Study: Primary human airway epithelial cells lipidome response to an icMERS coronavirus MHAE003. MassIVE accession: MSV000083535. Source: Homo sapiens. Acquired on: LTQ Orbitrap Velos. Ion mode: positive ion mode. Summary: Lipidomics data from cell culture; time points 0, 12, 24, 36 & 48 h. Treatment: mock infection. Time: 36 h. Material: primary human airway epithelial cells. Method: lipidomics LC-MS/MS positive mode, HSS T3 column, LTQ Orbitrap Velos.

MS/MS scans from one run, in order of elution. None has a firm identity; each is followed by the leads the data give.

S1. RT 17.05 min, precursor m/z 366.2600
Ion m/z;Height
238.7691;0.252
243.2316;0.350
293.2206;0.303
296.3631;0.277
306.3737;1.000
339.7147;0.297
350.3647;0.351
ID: Best ion formula, uncertain: C21H36NO4+. This scan alone may not settle the call. Some main peaks are unassigned, so the spectrum may be mixed.

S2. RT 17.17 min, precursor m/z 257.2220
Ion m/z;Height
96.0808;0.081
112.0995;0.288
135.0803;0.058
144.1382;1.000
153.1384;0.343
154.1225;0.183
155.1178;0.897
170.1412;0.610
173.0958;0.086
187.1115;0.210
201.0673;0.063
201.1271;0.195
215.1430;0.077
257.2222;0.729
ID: Fragments with one fitting formula: 153.1384 C9H17N2+, 96.0808 C6H10N+. Ranked ion formulas (unconfirmed): C14H29N2O2+, score 0.22.

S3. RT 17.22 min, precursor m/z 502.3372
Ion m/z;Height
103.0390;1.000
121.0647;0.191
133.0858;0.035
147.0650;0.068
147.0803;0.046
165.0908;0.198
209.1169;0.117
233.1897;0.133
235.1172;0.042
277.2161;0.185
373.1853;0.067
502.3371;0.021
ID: Tentatively CC(C)(C)CC(C)(C)c1ccc(OCCOCCOCCOCCOCCOCC(=O)O)cc1 (C26H44O8, [M+NH4]+). Class: Benzene and substituted derivatives. (p = 0.68).
Annotated peaks: 103.0390 C4H7O3+; 121.0647 C8H9O+; 147.0650 C6H11O4+; 147.0803 C10H11O+; 165.0908 C10H13O2+; 209.1169 C12H17O3+; 233.1897 C16H25O+; 235.1172 C10H19O6+; 277.2161 C18H29O2+; 373.1853 C18H29O8+; 502.3371 C26H48NO8+ precursor
Chance of each structure for C26H44O8 [M+NH4]+: 68% CC(C)(C)CC(C)(C)c1ccc(OCCOCCOCCOCCOCCOCC(=O)O)cc1; 5% CCCCCC(C)(C)c1ccc(OCCOCCOCCOCCOCCOCC(=O)O)cc1; 4% CCCCCCCCc1ccc(OCCOCCOCCOCCOCCOCC(=O)O)cc1; 23% something else

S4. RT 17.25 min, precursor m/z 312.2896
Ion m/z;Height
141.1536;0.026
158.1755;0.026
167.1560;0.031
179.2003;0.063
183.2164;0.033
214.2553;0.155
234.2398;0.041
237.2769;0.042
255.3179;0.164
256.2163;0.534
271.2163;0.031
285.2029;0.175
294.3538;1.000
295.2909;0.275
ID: Best ion formula, uncertain: C19H38NO2+. This scan alone may not settle the call. Some main peaks are unassigned, so the spectrum may be mixed.

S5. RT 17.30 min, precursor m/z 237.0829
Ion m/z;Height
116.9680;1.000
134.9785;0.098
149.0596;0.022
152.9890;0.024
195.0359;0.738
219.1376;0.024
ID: Likely calcium adduct ion: CaC8H21O3S+. (p = 0.93)

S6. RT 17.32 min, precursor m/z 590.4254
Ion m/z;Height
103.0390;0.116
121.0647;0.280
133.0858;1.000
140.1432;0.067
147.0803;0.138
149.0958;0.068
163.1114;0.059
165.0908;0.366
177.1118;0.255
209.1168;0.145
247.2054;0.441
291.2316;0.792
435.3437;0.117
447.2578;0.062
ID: Tentatively CCCCCCCCCc1ccc(OCCOCCOCCOCCOCCOCCOCCOCCO)cc1 or a related isomer (C31H56O9, [M+NH4]+). (p = 0.51).
Annotated peaks: 103.0390 C4H7O3+; 121.0647 C8H9O+; 147.0803 C10H11O+; 149.0958 C10H13O+; 163.1114 C11H15O+; 165.0908 C10H13O2+; 209.1168 C12H17O3+; 247.2054 C17H27O+; 291.2316 C19H31O2+; 447.2578 C22H39O9+
Chance of each structure for C31H56O9 [M+NH4]+: 26% CCCCCCCCCc1ccc(OCCOCCOCCOCCOCCOCCOCCOCCO)cc1; 11% CCCCCCC(C)(C)c1ccc(OCCOCCOCCOCCOCCOCCOCCOCCO)cc1; 63% something else

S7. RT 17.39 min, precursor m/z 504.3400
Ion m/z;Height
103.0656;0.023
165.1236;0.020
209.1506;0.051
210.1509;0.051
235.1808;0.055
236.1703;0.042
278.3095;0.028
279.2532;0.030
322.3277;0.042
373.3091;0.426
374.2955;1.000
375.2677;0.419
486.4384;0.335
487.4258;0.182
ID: Ranked ion formulas (unconfirmed): C24H52NNaO6P+, score 0.09.

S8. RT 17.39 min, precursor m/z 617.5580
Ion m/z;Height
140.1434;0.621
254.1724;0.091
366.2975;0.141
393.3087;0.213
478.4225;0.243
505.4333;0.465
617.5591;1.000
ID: Likely inorganic or metal-containing ion. This scan alone may not settle the call. (p = 0.78)

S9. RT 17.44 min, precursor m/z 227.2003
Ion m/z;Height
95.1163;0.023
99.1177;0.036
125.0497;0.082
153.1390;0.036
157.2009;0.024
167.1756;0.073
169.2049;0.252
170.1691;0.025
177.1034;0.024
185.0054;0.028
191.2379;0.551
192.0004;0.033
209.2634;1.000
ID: Best ion formula, uncertain: C14H27O2+. This scan alone may not settle the call. Some main peaks are unassigned, so the spectrum may be mixed.

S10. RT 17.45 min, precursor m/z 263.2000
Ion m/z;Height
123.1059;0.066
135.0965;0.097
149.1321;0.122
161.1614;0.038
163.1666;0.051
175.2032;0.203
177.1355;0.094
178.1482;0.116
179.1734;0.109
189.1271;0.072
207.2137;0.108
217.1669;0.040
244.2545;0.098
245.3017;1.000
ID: Best ion formula, uncertain: C17H27O2+. This scan alone may not settle the call.

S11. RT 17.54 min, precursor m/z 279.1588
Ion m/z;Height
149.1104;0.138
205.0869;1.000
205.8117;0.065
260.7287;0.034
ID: Ion C16H23O4+, likely [M+H]+ of C16H22O4; structure open. (p = 0.75).
Annotated peaks: 205.0869 C12H13O3+ (C4H10O lost)

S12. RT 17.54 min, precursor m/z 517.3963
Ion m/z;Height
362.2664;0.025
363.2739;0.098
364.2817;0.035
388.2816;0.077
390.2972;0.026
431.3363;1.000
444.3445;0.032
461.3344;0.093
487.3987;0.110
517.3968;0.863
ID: Ranked ion formulas (unconfirmed): C31H53N2O4+, score 0.50; C26H53N4O6+, score 0.18. Top candidate: [M+H]+ of C31H52N2O4. If C31H53N2O4+: main product ions: 461.3344 C27H45N2O4+, 388.2816 C24H38NO3+.

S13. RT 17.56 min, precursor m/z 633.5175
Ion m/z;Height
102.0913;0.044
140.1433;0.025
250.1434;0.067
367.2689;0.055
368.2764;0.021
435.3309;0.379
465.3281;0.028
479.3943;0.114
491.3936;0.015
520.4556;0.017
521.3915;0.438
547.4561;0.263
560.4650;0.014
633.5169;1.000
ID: Likely inorganic or metal-containing ion. This scan alone may not settle the call. (p = 0.78)

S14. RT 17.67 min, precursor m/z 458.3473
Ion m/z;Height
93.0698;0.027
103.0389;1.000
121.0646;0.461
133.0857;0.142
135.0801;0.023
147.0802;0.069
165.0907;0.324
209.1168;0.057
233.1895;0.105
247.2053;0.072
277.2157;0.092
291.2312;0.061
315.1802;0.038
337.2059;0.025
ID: Tentatively CCCCCCC(C)(C)c1ccc(OCCOCCOCCOCCOCCO)cc1 or a related isomer (C25H44O6, [M+NH4]+). Class: Benzene and substituted derivatives. (p = 0.50).
Annotated peaks: 103.0389 C4H7O3+; 121.0646 C8H9O+; 147.0802 C10H11O+; 165.0907 C10H13O2+; 209.1168 C12H17O3+; 233.1895 C16H25O+; 247.2053 C17H27O+
Chance of each structure for C25H44O6 [M+NH4]+: 39% CCCCCCC(C)(C)c1ccc(OCCOCCOCCOCCOCCO)cc1; 16% CCCCCCCCCc1ccc(OCCOCCOCCOCCOCCO)cc1; 45% something else

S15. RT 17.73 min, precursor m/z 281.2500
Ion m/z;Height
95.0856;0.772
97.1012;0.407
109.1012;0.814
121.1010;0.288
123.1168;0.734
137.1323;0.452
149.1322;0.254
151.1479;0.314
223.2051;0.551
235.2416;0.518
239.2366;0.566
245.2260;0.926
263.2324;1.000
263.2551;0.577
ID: Unassigned.

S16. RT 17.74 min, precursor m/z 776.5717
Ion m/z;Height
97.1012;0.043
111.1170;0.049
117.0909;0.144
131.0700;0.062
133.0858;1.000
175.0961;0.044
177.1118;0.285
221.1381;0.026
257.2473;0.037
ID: Tentatively CCCCCCCCCCCCOCCOCCOCCOCCOCCOCCOCCOCCOCCOCCOCCOCCOCCO or a related isomer (C38H78O14, [M+NH4]+). Class: Organooxygen compounds. (p = 0.57).
Annotated peaks: 97.1012 C7H13+; 111.1170 C8H15+; 117.0909 C6H13O2+; 131.0700 C6H11O3+; 133.0858 C6H13O3+; 175.0961 C8H15O4+; 177.1118 C8H17O4+
Chance of each structure for C38H78O14 [M+NH4]+: 57% CCCCCCCCCCCCOCCOCCOCCOCCOCCOCCOCCOCCOCCOCCOCCOCCOCCO; 43% something else

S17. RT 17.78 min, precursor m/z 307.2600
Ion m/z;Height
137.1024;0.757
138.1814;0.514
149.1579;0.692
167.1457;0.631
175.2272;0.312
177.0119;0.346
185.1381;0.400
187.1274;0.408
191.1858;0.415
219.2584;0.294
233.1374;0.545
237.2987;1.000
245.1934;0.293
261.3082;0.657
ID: The ion is C20H35O2+. This scan alone may not settle the call. Some main peaks are unassigned, so the spectrum may be mixed.

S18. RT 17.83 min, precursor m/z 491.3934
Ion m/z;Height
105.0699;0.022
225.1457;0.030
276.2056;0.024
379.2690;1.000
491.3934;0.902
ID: Ranked ion formulas (unconfirmed): C28H51N4O3+, score 0.33.

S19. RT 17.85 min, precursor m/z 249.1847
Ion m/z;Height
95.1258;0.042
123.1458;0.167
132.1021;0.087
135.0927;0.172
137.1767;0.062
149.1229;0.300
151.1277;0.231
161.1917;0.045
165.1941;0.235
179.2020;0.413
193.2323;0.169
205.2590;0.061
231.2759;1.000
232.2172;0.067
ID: The ion is C16H25O2+. This scan alone may not settle the call. Some main peaks are unassigned, so the spectrum may be mixed.

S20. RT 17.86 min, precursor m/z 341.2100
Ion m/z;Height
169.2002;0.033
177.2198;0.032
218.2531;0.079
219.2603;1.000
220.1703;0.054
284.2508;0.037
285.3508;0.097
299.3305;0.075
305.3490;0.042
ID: Best ion formula, uncertain: C22H29O3+. This scan alone may not settle the call. Some main peaks are unassigned, so the spectrum may be mixed.

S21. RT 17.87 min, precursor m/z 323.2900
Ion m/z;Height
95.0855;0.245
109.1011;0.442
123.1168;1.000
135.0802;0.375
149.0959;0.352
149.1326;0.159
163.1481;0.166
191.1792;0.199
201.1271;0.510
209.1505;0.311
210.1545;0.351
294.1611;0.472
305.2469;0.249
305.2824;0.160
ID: Fragments with one fitting formula: 123.1168 C9H15+, 109.1011 C8H13+, 95.0855 C7H11+.

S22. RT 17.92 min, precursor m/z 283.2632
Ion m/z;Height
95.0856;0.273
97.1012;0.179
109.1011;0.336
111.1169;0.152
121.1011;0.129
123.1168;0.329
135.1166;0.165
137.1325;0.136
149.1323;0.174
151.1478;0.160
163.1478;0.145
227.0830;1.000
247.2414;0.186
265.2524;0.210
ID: Ion C18H35O2+, likely [M+H]+ of C18H34O2; structure open. (p = 0.88).
Annotated peaks: 95.0856 C7H11+; 97.1012 C7H13+; 109.1011 C8H13+; 111.1169 C8H15+; 121.1011 C9H13+; 123.1168 C9H15+; 135.1166 C10H15+; 137.1325 C10H17+; 149.1323 C11H17+; 151.1478 C11H19+; 247.2414 C18H31+ (2 H2O lost); 265.2524 C18H33O+ (H2O lost)

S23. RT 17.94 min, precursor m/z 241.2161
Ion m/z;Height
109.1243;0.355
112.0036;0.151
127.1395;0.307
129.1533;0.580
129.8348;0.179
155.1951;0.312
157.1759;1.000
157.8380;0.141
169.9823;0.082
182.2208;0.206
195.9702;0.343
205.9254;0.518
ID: The ion is C15H29O2+. This scan alone may not settle the call. Some main peaks are unassigned, so the spectrum may be mixed.

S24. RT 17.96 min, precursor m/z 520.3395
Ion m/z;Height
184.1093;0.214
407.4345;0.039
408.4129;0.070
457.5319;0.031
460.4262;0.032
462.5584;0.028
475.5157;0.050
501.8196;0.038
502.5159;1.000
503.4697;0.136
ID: The ion is C26H51NO7P+. This scan alone may not settle the call. Some main peaks are unassigned, so the spectrum may be mixed.

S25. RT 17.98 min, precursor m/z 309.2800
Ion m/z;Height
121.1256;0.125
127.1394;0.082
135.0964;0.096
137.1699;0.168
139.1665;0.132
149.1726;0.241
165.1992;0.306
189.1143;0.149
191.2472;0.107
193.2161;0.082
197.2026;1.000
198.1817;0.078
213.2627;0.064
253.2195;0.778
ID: Best ion formula, uncertain: C20H37O2+. This scan alone may not settle the call. Some main peaks are unassigned, so the spectrum may be mixed.

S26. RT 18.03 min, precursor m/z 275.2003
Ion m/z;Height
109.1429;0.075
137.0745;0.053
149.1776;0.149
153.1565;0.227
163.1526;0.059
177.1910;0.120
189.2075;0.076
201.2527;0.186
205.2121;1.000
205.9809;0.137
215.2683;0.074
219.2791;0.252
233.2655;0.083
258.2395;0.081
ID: The ion is C18H27O2+. This scan alone may not settle the call. Some main peaks are unassigned, so the spectrum may be mixed.

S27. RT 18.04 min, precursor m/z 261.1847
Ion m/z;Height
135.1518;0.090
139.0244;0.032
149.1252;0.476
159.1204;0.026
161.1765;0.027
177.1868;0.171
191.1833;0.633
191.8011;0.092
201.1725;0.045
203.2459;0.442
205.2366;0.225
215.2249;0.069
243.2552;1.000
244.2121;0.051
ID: The ion is C17H25O2+. This scan alone may not settle the call. Some main peaks are unassigned, so the spectrum may be mixed.

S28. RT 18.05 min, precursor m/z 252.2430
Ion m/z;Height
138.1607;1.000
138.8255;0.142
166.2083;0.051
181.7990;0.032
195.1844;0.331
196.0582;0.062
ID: The ion is C15H30N3+. This scan alone may not settle the call. Some main peaks are unassigned, so the spectrum may be mixed.

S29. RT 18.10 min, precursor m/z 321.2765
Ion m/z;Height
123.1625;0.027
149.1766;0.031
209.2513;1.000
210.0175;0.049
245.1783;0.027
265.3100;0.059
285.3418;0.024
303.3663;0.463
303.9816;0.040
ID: Best ion formula, uncertain: C21H37O2+. This scan alone may not settle the call. Some main peaks are unassigned, so the spectrum may be mixed.
